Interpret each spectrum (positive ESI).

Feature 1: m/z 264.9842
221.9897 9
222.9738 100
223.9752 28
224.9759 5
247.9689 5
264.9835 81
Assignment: Reads as inorganic or metal-containing ion. Elutes at 80.0 min.

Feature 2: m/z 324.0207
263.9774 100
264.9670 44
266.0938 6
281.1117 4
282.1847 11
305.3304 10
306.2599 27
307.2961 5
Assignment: Reads as inorganic or metal-containing ion. A better scan would help confirm this. Elutes at 78.4 min.

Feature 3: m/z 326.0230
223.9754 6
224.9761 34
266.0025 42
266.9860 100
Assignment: Reads as inorganic or metal-containing ion. Elutes at 80.9 min.

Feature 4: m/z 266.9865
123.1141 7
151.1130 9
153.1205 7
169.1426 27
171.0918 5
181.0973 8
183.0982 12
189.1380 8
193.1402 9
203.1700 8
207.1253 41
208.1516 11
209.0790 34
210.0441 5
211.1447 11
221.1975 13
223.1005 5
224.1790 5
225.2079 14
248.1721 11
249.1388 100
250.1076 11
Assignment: Reads as inorganic or metal-containing ion. A better scan would help confirm this. Elutes at 78.8 min.

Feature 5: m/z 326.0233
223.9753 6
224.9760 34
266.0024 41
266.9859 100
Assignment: Reads as inorganic or metal-containing ion. Elutes at 83.0 min.

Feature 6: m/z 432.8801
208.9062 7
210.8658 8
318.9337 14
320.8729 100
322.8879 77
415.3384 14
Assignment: Reads as inorganic or metal-containing ion. A better scan would help confirm this. Elutes at 82.8 min.

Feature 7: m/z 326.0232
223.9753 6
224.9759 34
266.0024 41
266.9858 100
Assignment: Reads as inorganic or metal-containing ion. Elutes at 81.9 min.

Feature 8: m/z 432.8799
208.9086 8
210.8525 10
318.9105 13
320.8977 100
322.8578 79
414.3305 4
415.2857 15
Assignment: Reads as inorganic or metal-containing ion. A better scan would help confirm this. Elutes at 79.7 min.

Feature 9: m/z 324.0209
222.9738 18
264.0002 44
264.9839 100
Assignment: Precursor loses C2H4O2 to 264.0002. Ranked ion formulas (unconfirmed): C10H14NO7S2+ (100% of fragment height). Elutes at 80.5 min.

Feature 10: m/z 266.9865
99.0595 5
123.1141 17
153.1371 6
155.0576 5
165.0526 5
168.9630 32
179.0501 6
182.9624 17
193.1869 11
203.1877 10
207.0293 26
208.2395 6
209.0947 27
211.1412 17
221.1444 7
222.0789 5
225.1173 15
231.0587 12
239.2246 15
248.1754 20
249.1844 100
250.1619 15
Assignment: Reads as inorganic or metal-containing ion. A better scan would help confirm this. Elutes at 80.9 min.

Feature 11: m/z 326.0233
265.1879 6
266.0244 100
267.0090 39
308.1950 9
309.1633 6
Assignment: Reads as inorganic or metal-containing ion. A better scan would help confirm this. Elutes at 79.9 min.

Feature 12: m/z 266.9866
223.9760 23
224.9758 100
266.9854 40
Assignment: Reads as inorganic or metal-containing ion. Elutes at 82.9 min.

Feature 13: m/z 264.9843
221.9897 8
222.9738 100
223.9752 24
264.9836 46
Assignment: Reads as inorganic or metal-containing ion. Elutes at 81.1 min.

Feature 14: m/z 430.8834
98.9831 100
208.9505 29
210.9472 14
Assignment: Reads as inorganic or metal-containing ion. Elutes at 80.1 min.

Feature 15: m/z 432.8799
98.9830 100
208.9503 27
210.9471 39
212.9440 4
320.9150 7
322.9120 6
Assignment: Reads as inorganic or metal-containing ion. Elutes at 81.7 min.

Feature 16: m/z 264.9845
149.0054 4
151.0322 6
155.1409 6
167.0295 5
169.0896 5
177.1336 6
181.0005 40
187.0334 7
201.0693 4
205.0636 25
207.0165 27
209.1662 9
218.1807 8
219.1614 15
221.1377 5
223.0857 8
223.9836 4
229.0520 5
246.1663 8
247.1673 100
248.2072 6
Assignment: Reads as inorganic or metal-containing ion. A better scan would help confirm this. Elutes at 82.1 min.

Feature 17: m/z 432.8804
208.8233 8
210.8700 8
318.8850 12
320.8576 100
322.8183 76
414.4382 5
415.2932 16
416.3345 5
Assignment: Reads as inorganic or metal-containing ion. A better scan would help confirm this. Elutes at 78.7 min.

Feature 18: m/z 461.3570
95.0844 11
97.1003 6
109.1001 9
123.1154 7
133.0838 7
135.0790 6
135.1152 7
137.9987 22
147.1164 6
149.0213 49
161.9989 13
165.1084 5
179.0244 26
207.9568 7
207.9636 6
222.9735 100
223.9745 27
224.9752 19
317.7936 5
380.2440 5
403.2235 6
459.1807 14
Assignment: Low-mass fragments fit 147.1164 C11H15+, 97.1003 C7H13+. Elutes at 79.7 min.

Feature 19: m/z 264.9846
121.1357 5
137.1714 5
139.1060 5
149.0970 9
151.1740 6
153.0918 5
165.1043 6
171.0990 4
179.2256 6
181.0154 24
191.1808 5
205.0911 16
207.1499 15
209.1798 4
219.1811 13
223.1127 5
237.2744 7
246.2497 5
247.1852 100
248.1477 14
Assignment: Reads as inorganic or metal-containing ion. A better scan would help confirm this. Elutes at 79.0 min.

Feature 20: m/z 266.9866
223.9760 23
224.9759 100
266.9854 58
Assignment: Reads as inorganic or metal-containing ion. Elutes at 79.8 min.

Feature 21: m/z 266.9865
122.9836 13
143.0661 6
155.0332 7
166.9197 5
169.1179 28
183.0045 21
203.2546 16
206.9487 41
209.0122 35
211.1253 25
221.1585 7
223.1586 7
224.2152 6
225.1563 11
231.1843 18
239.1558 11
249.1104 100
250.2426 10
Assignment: Reads as inorganic or metal-containing ion. A better scan would help confirm this. Elutes at 81.9 min.

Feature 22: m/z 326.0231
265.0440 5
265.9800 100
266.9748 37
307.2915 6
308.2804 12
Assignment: Reads as inorganic or metal-containing ion. Elutes at 78.9 min.

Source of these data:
Species: Homo sapiens
MS platform: LTQ Orbitrap Velos
Preparation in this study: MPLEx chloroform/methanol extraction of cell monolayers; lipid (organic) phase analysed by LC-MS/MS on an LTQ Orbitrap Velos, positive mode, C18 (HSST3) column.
Run details: treatment: pandemic H1N1 influenza virus (Cal04); method: lipidomics LC-MS/MS, positive mode, C18 column, LTQ Orbitrap Velos; extract: MPLEx chloroform/methanol, organic phase (lipids); strain: Calu-3; material: cultured lung cells, lipid extract; time: 7 h
Study: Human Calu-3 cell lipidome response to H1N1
